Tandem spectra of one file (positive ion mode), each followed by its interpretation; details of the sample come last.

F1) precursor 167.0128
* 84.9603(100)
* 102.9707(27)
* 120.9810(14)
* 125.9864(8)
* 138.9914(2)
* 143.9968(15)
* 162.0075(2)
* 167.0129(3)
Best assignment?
Likely inorganic or metal-containing ion. Eluted at 4.2 min.

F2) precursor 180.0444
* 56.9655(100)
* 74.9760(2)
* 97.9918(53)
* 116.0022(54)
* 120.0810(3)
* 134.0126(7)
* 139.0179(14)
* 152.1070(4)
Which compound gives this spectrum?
Likely calcium adduct ion: CaC6H10N3O+. Eluted at 4.2 min.

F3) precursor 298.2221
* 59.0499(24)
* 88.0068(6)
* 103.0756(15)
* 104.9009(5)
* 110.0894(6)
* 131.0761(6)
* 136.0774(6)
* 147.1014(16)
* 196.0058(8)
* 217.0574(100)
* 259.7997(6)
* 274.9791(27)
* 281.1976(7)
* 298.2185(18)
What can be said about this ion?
The ion is C13H32NO6+. A better scan would help confirm this. Eluted at 4.2 min.

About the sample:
Source given for the study: environmental samples
Material: algae extract
Method: laboratory 8
Extract: PPL solid-phase extraction
Dataset: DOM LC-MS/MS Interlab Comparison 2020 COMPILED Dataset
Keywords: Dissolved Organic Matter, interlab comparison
